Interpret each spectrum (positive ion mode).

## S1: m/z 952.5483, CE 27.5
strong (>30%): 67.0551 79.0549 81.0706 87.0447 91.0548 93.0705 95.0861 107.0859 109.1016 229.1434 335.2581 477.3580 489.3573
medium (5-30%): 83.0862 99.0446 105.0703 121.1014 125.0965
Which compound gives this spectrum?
Fragments with one fitting formula: 109.1016 C8H13+, 107.0859 C8H11+, 95.0861 C7H11+, 93.0705 C7H9+, 91.0548 C7H7+, 87.0447 C4H7O2+, 81.0706 C6H9+, 79.0549 C6H7+. Commonly read as 91.0548 (benzyl or tropylium), though other structures fit. No formula scored well. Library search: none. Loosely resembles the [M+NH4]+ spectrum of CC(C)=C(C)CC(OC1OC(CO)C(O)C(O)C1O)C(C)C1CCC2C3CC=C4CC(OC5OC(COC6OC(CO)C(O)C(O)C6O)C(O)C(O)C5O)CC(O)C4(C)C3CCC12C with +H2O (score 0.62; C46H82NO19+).

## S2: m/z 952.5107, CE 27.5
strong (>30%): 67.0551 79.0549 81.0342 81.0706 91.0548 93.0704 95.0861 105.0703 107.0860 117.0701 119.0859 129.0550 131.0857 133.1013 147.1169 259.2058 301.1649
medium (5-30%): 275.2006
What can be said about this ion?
Fragments with one fitting formula: 133.1013 C10H13+, 119.0859 C9H11+, 107.0860 C8H11+, 105.0703 C8H9+, 93.0704 C7H9+, 91.0548 C7H7+, 81.0706 C6H9+, 79.0549 C6H7+. Commonly read as 91.0548 (benzyl or tropylium), though other structures fit. No formula scored well. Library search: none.

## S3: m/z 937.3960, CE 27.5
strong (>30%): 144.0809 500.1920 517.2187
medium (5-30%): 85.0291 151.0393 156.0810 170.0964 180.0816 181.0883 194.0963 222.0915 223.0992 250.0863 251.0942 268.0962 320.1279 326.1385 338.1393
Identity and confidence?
Fragments with one fitting formula: 170.0964 C12H12N+, 156.0810 C11H10N+, 144.0809 C10H10N+, 85.0291 C4H5O2+. No formula scored well. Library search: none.

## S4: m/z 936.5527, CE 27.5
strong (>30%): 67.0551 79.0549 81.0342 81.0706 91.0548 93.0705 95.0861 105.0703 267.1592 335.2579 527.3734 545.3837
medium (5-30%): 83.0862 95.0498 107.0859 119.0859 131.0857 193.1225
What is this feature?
Fragments with one fitting formula: 105.0703 C8H9+, 95.0861 C7H11+, 95.0498 C6H7O+, 93.0705 C7H9+, 91.0548 C7H7+, 81.0706 C6H9+, 81.0342 C5H5O+, 79.0549 C6H7+. Commonly read as 91.0548 (benzyl or tropylium), though other structures fit. No formula scored well. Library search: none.

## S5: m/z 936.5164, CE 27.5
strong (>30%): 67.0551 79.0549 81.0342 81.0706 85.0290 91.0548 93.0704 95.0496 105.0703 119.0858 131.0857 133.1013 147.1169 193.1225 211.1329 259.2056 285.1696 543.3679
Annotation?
Ion formula probably C45H78NO19+.

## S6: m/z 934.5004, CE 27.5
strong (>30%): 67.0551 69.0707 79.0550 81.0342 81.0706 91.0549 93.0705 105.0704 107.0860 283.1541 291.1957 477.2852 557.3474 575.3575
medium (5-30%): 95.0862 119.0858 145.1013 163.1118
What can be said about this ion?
Ion formula probably C45H76NO19+.

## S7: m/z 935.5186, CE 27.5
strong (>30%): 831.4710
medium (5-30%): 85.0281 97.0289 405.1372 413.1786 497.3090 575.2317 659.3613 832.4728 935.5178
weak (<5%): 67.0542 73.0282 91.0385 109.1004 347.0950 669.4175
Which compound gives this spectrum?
Fragments with one fitting formula: 97.0289 C5H5O2+, 85.0281 C4H5O2+. No formula scored well. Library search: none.

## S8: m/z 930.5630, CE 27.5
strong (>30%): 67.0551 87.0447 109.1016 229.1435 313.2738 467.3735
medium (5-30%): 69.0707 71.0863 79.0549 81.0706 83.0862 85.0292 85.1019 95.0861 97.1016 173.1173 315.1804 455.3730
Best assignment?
Ion C44H84NO19+, likely [M+NH4]+ of C44H80O19; structure open.

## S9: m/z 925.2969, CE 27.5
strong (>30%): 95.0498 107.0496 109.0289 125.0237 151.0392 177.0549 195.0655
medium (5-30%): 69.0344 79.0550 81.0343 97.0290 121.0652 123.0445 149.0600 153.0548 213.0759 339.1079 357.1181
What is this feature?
Fragments with one fitting formula: 153.0548 C8H9O3+, 125.0237 C6H5O3+, 123.0445 C7H7O2+, 121.0652 C8H9O+, 109.0289 C6H5O2+, 107.0496 C7H7O+, 97.0290 C5H5O2+, 95.0498 C6H7O+. No formula scored well. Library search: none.

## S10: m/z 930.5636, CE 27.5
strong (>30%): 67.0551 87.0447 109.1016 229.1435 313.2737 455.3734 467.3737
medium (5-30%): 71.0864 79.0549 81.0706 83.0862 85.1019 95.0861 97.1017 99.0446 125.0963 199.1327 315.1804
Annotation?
Ion C44H84NO19+, likely [M+NH4]+ of C44H80O19; structure open.

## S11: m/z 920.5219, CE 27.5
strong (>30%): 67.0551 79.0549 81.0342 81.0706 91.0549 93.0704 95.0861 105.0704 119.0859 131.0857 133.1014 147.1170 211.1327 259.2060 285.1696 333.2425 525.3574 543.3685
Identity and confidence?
Ion C45H78NO18+, likely [M+NH4]+ of C45H74O18; structure open.

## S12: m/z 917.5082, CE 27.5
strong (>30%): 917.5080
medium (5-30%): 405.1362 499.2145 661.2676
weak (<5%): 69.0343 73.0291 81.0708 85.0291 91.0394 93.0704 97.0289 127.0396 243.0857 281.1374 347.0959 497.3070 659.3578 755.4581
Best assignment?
Neutral losses: C6H10O5 to 755.4581. Fragments with one fitting formula: 127.0396 C6H7O3+, 97.0289 C5H5O2+, 93.0704 C7H9+, 91.0394 C3H7O3+, 85.0291 C4H5O2+, 73.0291 C3H5O2+. No formula scored well. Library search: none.

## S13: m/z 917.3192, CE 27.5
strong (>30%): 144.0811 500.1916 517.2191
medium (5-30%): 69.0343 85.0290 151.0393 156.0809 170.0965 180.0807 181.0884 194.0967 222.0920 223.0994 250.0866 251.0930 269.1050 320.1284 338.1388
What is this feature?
Fragments with one fitting formula: 170.0965 C12H12N+, 156.0809 C11H10N+, 144.0811 C10H10N+, 85.0290 C4H5O2+. No formula scored well. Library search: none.

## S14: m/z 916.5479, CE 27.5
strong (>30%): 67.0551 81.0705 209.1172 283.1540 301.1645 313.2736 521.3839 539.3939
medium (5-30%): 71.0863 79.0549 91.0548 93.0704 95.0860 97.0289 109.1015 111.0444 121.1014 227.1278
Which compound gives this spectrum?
Fragments with one fitting formula: 121.1014 C9H13+, 111.0444 C6H7O2+, 109.1015 C8H13+, 95.0860 C7H11+, 93.0704 C7H9+, 91.0548 C7H7+, 81.0705 C6H9+, 79.0549 C6H7+. Commonly read as 91.0548 (benzyl or tropylium), though other structures fit. No formula scored well. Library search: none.

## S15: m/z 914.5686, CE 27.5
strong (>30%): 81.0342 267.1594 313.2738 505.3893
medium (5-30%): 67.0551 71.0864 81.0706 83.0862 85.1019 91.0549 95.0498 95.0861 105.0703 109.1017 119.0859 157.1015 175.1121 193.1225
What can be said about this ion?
Fragments with one fitting formula: 119.0859 C9H11+, 95.0861 C7H11+, 95.0498 C6H7O+, 91.0549 C7H7+, 85.1019 C6H13+, 83.0862 C6H11+, 81.0706 C6H9+, 81.0342 C5H5O+. No formula scored well. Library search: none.

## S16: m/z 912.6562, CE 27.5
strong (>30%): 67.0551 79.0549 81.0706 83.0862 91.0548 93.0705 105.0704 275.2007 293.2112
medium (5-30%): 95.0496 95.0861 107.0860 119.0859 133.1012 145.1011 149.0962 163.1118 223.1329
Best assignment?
Fragments with one fitting formula: 119.0859 C9H11+, 105.0704 C8H9+, 95.0496 C6H7O+, 93.0705 C7H9+, 91.0548 C7H7+, 83.0862 C6H11+, 81.0706 C6H9+, 79.0549 C6H7+. Commonly read as 91.0548 (benzyl or tropylium), though other structures fit. No formula scored well. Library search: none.

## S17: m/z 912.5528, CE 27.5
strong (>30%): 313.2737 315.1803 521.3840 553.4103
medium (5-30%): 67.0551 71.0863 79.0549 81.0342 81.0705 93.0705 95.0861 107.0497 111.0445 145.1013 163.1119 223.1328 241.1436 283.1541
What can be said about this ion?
Ion C44H82NO18+, likely [M+NH4]+ of C44H78O18; structure open.

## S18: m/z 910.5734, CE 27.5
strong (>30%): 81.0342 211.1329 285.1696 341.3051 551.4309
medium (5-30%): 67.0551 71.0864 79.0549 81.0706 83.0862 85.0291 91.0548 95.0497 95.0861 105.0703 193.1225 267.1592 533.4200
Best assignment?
Ion C45H84NO17+, likely [M+NH4]+ of C45H80O17; structure open.

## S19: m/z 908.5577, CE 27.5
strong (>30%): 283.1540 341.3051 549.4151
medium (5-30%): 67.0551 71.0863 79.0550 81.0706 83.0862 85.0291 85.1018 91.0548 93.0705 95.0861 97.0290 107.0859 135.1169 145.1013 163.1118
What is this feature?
Ion C45H82NO17+, likely [M+NH4]+ of C45H78O17; structure open.

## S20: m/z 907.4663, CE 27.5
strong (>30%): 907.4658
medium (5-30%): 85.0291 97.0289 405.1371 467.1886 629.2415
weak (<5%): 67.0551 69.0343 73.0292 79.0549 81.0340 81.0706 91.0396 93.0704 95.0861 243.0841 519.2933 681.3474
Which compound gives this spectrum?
Ion C45H72NaO17+, likely [M+Na]+ of C45H72O17; structure open.

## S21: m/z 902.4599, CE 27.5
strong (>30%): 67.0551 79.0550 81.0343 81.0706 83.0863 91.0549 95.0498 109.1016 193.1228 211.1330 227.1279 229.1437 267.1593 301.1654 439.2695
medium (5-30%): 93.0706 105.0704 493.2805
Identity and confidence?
Fragments with one fitting formula: 109.1016 C8H13+, 105.0704 C8H9+, 95.0498 C6H7O+, 93.0706 C7H9+, 91.0549 C7H7+, 83.0863 C6H11+, 81.0706 C6H9+, 81.0343 C5H5O+. Commonly read as 91.0549 (benzyl or tropylium), though other structures fit. No formula scored well. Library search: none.

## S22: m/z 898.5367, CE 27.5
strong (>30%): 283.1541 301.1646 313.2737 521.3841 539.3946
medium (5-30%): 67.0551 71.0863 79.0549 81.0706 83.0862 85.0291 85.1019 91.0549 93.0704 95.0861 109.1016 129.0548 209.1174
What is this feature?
Ion formula probably C43H80NO18+.

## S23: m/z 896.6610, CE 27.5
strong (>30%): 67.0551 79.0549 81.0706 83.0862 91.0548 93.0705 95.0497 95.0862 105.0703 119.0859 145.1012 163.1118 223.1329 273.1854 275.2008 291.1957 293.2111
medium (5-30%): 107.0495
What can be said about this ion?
Fragments with one fitting formula: 163.1118 C11H15O+, 119.0859 C9H11+, 95.0497 C6H7O+, 93.0705 C7H9+, 91.0548 C7H7+, 83.0862 C6H11+, 81.0706 C6H9+, 79.0549 C6H7+. Commonly read as 91.0548 (benzyl or tropylium), though other structures fit. No formula scored well. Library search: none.

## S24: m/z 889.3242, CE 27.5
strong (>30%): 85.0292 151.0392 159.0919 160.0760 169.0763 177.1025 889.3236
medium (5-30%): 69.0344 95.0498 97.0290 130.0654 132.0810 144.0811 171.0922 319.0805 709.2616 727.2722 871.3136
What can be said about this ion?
Neutral losses: H2O to 871.3136, C6H10O5 to 727.2722, C6H12O6 to 709.2616. Fragments with one fitting formula: 171.0922 C11H11N2+, 159.0919 C10H11N2+, 144.0811 C10H10N+, 132.0810 C9H10N+, 130.0654 C9H8N+, 97.0290 C5H5O2+, 95.0498 C6H7O+, 85.0292 C4H5O2+. Commonly read as 159.0919 (tryptophan immonium), 130.0654 (indole methylene), though other structures fit. No formula scored well. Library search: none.

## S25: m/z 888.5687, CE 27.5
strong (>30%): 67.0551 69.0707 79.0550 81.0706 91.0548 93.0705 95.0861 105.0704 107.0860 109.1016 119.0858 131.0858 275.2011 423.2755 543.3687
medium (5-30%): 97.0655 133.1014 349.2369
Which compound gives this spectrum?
Fragments with one fitting formula: 131.0858 C10H11+, 107.0860 C8H11+, 105.0704 C8H9+, 95.0861 C7H11+, 93.0705 C7H9+, 91.0548 C7H7+, 81.0706 C6H9+, 79.0550 C6H7+. Commonly read as 91.0548 (benzyl or tropylium), though other structures fit. No formula scored well. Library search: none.

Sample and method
Organism listed for the study: Nyssa sinensis
Instrument: Q Exactive
Project: Reference metabolome of Nyssa sinensis, several tissues, redundant spectra removed
